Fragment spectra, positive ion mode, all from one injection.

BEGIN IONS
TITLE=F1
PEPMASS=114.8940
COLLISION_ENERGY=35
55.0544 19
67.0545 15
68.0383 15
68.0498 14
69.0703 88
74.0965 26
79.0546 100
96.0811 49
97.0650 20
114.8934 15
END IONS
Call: Not annotated. Elutes at 22.7 min.

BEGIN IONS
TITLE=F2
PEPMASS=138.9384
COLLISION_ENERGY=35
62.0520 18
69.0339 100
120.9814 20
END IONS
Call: Best ion formula, uncertain: C4HClNaS+. A better scan would help confirm this. Much of the strong signal is not assigned to this ion. Elutes at 22.7 min.

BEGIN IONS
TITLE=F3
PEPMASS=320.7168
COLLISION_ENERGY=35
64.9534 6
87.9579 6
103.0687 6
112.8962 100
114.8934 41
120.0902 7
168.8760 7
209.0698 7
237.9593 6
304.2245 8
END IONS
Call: Likely inorganic or metal-containing ion. A better scan would help confirm this. Elutes at 22.7 min.

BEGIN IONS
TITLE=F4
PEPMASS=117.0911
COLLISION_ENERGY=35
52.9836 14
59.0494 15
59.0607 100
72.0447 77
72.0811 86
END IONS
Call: Ion formula C6H13O2+; adduct and structure open. Possibly formed in the source. Much of the strong signal is not assigned to this ion. The spectrum may be mixed. Elutes at 22.7 min.

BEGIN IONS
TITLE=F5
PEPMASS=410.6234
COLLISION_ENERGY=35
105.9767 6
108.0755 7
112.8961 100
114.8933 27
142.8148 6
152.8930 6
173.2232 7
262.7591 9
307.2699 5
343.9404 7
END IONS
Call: Likely inorganic or metal-containing ion. A better scan would help confirm this. Elutes at 22.7 min.

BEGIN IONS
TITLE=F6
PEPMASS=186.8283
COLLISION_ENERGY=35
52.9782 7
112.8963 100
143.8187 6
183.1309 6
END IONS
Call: Likely inorganic or metal-containing ion. Elutes at 22.7 min.

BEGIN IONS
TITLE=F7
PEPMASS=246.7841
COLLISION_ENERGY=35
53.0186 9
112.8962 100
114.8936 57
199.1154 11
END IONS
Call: Likely inorganic or metal-containing ion. Elutes at 22.7 min.

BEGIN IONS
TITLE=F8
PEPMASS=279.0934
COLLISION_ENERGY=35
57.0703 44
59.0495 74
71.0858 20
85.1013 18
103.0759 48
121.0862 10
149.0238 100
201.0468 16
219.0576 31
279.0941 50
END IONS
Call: Best ion formula, uncertain: C18H16OP+. The spectrum may be mixed. Elutes at 22.7 min.

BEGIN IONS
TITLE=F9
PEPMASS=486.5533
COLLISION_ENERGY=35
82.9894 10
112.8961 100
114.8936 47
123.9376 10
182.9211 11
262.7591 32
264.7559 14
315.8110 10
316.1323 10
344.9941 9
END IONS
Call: Likely inorganic or metal-containing ion. Elutes at 22.7 min.

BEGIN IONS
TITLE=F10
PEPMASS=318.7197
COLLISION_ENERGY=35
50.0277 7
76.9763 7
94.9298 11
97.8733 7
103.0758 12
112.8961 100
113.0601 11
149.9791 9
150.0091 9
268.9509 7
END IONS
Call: Likely inorganic or metal-containing ion. The spectrum may be mixed. Elutes at 22.7 min.

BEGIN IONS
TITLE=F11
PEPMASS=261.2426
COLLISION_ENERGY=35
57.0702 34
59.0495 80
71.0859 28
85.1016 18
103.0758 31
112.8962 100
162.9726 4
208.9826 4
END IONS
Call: Likely formula C15H32O3 ([M+H]+, ion C15H33O3+). Elutes at 22.7 min.
Assigned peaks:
- 103.0758 = C5H11O2+
- 85.1016 = C6H13+
- 71.0859 = C5H11+
- 59.0495 = C3H7O+
- 57.0702 = C4H9+
Chance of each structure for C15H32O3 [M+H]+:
- 1-[2-(2-methoxyethoxy)ethoxy]decane, CCCCCCCCCCOCCOCCOC, p=45%
- not listed, p=55%

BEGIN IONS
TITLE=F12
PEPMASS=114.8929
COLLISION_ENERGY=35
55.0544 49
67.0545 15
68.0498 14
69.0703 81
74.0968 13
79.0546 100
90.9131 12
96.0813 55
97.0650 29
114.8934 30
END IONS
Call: No confident match or formula. Elutes at 22.7 min.

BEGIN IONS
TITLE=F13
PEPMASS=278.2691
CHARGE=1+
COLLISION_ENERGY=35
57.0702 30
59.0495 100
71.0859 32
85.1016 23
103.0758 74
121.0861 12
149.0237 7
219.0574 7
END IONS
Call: [M+NH4]+ of C15H32O3; a weak lead is 1-[2-(2-methoxyethoxy)ethoxy]decane, CCCCCCCCCCOCCOCCOC or something close to it. Elutes at 22.7 min.
Assigned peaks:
- 121.0861 = C5H13O3+
- 103.0758 = C5H11O2+
- 85.1016 = C6H13+
- 71.0859 = C5H11+
- 59.0495 = C3H7O+
- 57.0702 = C4H9+
Chance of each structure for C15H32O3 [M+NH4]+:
- 1-[2-(2-methoxyethoxy)ethoxy]decane, CCCCCCCCCCOCCOCCOC, p=52%
- 2-(1-decoxypropan-2-yloxy)ethanol, CCCCCCCCCCOCC(C)OCCO, p=4%
- not listed, p=44%

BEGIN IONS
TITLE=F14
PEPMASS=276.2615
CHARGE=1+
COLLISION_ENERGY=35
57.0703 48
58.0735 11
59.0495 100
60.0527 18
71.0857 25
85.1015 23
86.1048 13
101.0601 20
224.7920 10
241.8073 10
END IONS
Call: Likely formula C16H34O3 ([M+H]+, ion C16H35O3+). The selected precursor is its M+1 isotope peak. Elutes at 22.7 min.

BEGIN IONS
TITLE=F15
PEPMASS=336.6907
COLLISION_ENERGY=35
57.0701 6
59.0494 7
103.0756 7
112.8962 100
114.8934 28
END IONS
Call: Likely inorganic or metal-containing ion. Elutes at 22.8 min.

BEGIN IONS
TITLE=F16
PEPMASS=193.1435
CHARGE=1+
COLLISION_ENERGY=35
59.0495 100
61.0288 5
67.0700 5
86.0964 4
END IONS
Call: Likely formula C9H20O4 ([M+H]+, ion C9H21O4+). Elutes at 22.8 min.
Assigned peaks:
- 61.0288 = C2H5O2+
- 59.0495 = C3H7O+
Chance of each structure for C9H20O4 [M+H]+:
- 3-[3-(3-hydroxypropoxy)propoxy]propan-1-ol, OCCCOCCCOCCCO, p=30%
- 2-[2-(2-hydroxypropoxy)propoxy]propan-1-ol, CC(O)COC(C)COC(C)CO, p=9%
- CC(CO)OCCCOCCCO (in silico), p=5%
- not listed, p=56%

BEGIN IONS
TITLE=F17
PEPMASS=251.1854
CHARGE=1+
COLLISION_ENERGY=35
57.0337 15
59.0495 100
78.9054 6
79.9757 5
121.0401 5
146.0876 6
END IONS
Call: Tentatively Tetrapropylene glycol, CC(O)COC(C)COC(C)COC(C)CO (C12H26O5, [M+H]+). Elutes at 22.8 min.
Assigned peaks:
- 59.0495 = C3H7O+
- 57.0337 = C3H5O+
Chance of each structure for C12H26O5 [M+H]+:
- Tetrapropylene glycol, CC(O)COC(C)COC(C)COC(C)CO, p=51%
- CC(O)COC(C)COCC(C)OCC(C)O, p=6%
- 1-[2-[2-(2-hydroxypropoxy)propoxy]propoxy]propan-2-ol, CC(O)COCC(C)OCC(C)OCC(C)O, p=5%
- CC(O)COCC(C)OC(C)COCC(C)O, p=5%
- 3-[3-[3-(3-hydroxypropoxy)propoxy]propoxy]propan-1-ol, OCCCOCCCOCCCOCCCO, p=5%
- not listed, p=28%

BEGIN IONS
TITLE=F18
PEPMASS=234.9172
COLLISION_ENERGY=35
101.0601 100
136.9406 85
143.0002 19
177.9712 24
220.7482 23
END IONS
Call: Precursor loses H3PO4 to 136.9406. Elutes at 22.8 min.

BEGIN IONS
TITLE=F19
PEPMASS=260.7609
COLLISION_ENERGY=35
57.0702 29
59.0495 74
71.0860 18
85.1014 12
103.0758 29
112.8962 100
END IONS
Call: No annotation. The spectrum may be mixed. Elutes at 22.8 min.

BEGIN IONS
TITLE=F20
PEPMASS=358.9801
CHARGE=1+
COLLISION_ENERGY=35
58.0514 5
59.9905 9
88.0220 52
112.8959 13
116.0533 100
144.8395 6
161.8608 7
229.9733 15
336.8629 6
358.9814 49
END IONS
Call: Probably not a sample metabolite as such: aluminium adduct ion, AlC15H8O7S+. Elutes at 22.8 min.

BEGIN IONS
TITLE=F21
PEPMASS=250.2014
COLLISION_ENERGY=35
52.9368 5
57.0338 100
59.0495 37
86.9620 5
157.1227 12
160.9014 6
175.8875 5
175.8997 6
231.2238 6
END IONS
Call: Best ion formula, uncertain: C12H28NO4+. Elutes at 22.8 min.
Assigned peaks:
- 157.1227 = C9H17O2+
- 59.0495 = C3H7O+
- 57.0338 = C3H5O+
Chance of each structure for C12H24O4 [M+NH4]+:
- C=CCOCC(C)OCC(C)OCC(C)O, p=31%
- 2-[2-(2-prop-2-enoxypropoxy)propoxy]propan-1-ol, C=CCOC(C)COC(C)COC(C)CO, p=5%
- not listed, p=64%

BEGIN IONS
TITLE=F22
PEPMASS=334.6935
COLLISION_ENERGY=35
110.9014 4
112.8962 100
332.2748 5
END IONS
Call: Likely inorganic or metal-containing ion. Elutes at 22.8 min.

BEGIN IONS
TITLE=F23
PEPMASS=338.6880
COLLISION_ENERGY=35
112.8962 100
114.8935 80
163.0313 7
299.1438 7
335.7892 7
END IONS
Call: Likely inorganic or metal-containing ion. Elutes at 22.8 min.

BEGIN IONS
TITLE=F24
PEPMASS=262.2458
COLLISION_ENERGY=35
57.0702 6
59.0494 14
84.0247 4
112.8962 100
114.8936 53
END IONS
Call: Ion formula C15H33O3+; adduct and structure open. The selected precursor is its M+1 isotope peak. The spectrum may be mixed. Elutes at 22.8 min.

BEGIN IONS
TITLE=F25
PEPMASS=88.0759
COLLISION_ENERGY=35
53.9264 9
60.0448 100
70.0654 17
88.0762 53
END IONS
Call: Likely formula C4H9NO ([M+H]+, ion C4H10NO+). Elutes at 22.8 min.
Assigned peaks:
- 88.0762 = C4H10NO+ (precursor)
- 70.0654 = C4H8N+
- 60.0448 = C2H6NO+
Chance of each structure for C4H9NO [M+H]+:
- N-ethylacetamide, CCNC(C)=O, p=30%
- Butyramide, CCCC(N)=O, p=13%
- [(2S,3S)-3-methylaziridin-2-yl]methanol, CC1NC1CO (in silico), p=3%
- not listed, p=54%

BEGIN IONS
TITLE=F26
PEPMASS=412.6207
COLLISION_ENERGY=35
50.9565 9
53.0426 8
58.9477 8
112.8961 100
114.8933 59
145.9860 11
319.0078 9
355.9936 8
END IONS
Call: Likely inorganic or metal-containing ion. Elutes at 22.8 min.

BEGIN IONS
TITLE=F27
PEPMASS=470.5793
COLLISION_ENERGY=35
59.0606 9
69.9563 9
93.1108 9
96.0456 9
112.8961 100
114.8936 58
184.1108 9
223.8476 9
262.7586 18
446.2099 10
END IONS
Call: Likely inorganic or metal-containing ion. Elutes at 22.8 min.

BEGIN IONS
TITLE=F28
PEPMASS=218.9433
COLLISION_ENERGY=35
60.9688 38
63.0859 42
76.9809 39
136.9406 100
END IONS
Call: Likely inorganic or metal-containing ion. Elutes at 22.8 min.

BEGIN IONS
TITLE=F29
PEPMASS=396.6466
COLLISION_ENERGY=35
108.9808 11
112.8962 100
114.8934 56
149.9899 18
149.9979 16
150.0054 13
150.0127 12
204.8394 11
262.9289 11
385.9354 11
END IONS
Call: Likely inorganic or metal-containing ion. Elutes at 22.8 min.

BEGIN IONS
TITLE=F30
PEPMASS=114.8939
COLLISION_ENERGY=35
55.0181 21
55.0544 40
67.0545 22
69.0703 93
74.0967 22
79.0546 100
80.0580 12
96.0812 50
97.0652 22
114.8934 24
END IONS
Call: Unassigned. Elutes at 22.8 min.

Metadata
Organism: Vibrio cholerae
Acquired on: Thermo Fusion Orbitrap
Study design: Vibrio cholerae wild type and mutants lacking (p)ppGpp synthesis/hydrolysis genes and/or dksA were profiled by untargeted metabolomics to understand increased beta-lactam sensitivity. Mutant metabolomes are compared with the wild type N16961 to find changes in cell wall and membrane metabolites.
Material: bacterial cells
Strain: N16961 background
Method: hilic pos
Title: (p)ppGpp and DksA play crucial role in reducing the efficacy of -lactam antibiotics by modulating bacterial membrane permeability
